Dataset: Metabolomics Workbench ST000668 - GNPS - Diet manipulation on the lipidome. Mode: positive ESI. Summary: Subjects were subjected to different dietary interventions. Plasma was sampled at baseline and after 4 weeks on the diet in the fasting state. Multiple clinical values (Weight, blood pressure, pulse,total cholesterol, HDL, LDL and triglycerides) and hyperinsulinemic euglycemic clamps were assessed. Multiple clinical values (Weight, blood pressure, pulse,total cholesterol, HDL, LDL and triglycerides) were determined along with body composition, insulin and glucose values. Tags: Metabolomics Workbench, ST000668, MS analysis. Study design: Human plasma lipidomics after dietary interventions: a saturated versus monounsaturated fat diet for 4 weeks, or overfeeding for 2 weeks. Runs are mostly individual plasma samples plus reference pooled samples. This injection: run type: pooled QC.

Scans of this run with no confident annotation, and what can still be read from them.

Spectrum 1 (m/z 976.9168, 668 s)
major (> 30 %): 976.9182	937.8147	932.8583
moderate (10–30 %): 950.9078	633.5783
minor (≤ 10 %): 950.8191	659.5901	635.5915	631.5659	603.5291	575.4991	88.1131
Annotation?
Tentative composition C62H122NO6+. A better scan would help confirm this.

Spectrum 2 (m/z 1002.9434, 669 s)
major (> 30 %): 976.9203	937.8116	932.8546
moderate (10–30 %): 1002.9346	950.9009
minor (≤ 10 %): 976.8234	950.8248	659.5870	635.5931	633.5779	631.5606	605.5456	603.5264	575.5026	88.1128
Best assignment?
Tentative composition C64H124NO6+. Some main peaks are unassigned, so the spectrum may be mixed.

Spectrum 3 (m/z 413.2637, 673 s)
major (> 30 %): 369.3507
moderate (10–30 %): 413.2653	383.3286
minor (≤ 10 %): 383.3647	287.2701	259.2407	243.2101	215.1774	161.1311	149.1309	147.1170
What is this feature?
Likely formula C24H38O4 ([M+Na]+, ion C24H38NaO4+). Some main peaks are unassigned, so the spectrum may be mixed.

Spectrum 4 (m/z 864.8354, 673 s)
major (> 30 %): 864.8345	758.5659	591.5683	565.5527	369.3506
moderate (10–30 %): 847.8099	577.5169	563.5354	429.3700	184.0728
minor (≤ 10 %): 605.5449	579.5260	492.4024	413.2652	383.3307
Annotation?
Ion formula C55H110NO5+; adduct and structure open. Likely class: Glycerolipids. Confidence 0.97.
Peak assignments: m/z 864.8345 precursor; m/z 847.8099 C55H107O5+ (NH3 lost); m/z 591.5683 C39H75O3+; m/z 565.5527 C37H73O3+; m/z 563.5354 C37H71O3+; m/z 429.3700 C29H49O2+; m/z 369.3506 C27H45+; m/z 184.0728 C9H12O4+•

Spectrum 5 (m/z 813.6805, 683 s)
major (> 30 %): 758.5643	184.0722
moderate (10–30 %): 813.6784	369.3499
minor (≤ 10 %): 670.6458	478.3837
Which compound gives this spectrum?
Tentative composition C47H94N2O6P+. Some main peaks are unassigned, so the spectrum may be mixed.

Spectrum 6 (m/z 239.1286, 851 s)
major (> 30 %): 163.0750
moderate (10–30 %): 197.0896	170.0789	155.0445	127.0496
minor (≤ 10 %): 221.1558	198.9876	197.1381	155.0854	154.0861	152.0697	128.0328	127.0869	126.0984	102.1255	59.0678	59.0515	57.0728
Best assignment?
No confident formula. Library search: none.

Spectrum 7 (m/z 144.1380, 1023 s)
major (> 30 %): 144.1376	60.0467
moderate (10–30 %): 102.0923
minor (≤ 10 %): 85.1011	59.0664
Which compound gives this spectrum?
Likely formula C8H17NO ([M+H]+, ion C8H18NO+).
